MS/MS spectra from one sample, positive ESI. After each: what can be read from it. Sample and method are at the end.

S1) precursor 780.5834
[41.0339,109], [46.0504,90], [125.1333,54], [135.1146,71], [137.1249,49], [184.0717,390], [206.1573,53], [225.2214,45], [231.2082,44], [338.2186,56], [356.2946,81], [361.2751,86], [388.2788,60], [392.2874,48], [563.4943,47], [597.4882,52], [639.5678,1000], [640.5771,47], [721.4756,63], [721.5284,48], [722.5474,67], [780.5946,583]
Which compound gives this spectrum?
Tentative composition C45H83NO7P+. Estimated probability 0.73. RT 407 s.
Annotated peaks: 125.1333 = C9H17+ | 225.2214 = C15H29O+ | 356.2946 = C24H38NO+ | 361.2751 = C23H37O3+ | 639.5678 = C43H75O3+ | 640.5771 = C39H79NO3P+ | 722.5474 = C42H77NO6P+ loss of C3H6O | 780.5946 = C45H83NO7P+ (precursor)

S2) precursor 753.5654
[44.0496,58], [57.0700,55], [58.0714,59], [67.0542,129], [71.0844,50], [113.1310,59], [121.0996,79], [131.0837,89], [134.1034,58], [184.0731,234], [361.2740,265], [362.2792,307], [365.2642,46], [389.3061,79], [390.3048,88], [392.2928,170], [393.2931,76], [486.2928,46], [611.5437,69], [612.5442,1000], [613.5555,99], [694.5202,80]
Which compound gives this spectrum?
By mass alone: 67.0542 C5H7+, 57.0700 C4H9+, 44.0496 C2H6N+. No confident formula. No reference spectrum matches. RT 410 s.

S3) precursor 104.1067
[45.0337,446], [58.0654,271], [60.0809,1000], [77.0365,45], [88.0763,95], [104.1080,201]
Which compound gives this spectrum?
[M]+ of C5H14NO; probably Choline, C[N+](C)(C)CCO or a near isomer. Estimated probability 0.86. RT 398 s.
Chance of each structure for C5H14NO [M]+: Choline, C[N+](C)(C)CCO 47% | not listed 53%
Annotated peaks: 45.0337 = C2H5O+ loss of C3H9N | 58.0654 = C3H8N+ loss of C2H6O | 60.0809 = C3H10N+ loss of C2H4O | 88.0763 = C4H10NO+ loss of CH4 | 104.1080 = C5H14NO+ (precursor)

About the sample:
Species: Homo sapiens
Instrument: 6545 Q-TOF LC/MS
This injection: dose: 10 uL injection; gradient duration: 120 min
Study: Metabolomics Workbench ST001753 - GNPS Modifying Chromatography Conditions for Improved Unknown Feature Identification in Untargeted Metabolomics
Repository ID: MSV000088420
